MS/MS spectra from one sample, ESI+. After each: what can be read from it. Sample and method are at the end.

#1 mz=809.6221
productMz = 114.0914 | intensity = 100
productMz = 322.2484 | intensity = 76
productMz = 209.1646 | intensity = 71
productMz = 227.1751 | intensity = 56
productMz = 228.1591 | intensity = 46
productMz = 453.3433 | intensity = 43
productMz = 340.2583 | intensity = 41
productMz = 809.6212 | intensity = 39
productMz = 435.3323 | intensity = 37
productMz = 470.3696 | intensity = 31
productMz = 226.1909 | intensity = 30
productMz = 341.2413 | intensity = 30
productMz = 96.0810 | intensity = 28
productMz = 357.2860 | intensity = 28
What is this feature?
Fragments with one fitting formula: 114.0914 C6H12NO+, 96.0810 C6H10N+. RT = 118 s

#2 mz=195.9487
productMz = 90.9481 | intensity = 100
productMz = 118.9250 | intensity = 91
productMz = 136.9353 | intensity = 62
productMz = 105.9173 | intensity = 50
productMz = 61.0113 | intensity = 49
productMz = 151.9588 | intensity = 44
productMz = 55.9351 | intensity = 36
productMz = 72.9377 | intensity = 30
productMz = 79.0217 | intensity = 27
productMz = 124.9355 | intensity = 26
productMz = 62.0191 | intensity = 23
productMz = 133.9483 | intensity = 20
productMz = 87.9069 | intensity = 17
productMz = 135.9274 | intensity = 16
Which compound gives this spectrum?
Reads as inorganic or metal-containing ion. RT = 119 s

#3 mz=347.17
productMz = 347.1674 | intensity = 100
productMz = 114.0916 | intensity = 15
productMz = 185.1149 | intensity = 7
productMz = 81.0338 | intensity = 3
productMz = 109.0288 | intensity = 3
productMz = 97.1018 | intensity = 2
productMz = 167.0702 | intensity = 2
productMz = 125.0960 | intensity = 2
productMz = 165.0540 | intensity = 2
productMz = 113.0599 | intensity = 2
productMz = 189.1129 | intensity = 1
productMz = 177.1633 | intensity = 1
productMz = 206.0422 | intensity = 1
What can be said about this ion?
Fragments with one fitting formula: 125.0960 C8H13O+, 114.0916 C6H12NO+, 113.0599 C6H9O2+, 109.0288 C6H5O2+, 97.1018 C7H13+, 81.0338 C5H5O+. RT = 120 s

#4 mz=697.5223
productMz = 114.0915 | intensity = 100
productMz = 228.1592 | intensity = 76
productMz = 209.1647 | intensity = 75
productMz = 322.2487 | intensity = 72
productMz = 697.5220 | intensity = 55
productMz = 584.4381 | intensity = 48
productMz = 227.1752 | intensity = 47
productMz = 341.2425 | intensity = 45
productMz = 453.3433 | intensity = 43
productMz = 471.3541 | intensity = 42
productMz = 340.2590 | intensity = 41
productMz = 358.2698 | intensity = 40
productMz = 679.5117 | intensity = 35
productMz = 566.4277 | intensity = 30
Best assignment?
Fragments with one fitting formula: 114.0915 C6H12NO+. RT = 121 s

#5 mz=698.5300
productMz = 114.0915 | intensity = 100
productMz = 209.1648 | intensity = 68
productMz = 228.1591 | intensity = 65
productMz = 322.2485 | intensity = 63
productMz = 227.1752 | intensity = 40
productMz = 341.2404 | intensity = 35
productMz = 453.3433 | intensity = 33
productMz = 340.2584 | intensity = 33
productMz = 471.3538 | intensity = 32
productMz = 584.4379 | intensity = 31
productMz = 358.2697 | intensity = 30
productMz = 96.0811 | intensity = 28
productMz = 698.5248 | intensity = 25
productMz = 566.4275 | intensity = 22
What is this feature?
Fragments with one fitting formula: 114.0915 C6H12NO+, 96.0811 C6H10N+. RT = 122 s

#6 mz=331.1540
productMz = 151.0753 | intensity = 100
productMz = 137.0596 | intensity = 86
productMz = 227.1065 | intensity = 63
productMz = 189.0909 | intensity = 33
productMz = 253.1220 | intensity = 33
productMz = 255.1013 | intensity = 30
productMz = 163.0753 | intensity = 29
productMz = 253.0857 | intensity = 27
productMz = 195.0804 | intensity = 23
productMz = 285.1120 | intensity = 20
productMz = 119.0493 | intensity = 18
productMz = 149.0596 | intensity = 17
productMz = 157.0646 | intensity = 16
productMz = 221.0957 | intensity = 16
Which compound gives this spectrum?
No annotation. RT = 122 s

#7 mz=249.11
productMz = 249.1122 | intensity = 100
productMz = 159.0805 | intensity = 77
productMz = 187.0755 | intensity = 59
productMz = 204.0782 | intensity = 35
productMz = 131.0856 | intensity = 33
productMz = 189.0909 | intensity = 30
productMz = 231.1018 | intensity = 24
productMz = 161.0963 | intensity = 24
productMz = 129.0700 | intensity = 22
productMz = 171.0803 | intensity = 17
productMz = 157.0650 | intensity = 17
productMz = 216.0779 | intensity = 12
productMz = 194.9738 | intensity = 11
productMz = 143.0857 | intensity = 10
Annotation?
Unknown. RT = 123 s

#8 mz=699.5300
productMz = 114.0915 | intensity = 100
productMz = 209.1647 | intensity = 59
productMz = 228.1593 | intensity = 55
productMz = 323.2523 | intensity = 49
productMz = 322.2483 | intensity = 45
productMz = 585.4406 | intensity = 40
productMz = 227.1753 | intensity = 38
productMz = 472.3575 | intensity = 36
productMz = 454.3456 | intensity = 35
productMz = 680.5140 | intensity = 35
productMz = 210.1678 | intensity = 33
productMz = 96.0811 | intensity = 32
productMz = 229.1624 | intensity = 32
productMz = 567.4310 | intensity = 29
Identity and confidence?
Best ion formula, uncertain: C36H69N6O7+. The selected precursor is its M+2 isotope peak. RT = 123 s

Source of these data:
Organism: Euphorbiaceae
Acquired on: Q-Exactive Plus
Preparation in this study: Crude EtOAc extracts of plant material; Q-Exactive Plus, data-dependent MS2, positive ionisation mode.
Setting: New Caledonia
Method: Q-Exactive Plus, ddMS2, positive mode
Material: plant crude extract
Extract: ethyl acetate
Data set: New Caledonian Euphorbiaceae part1
Repository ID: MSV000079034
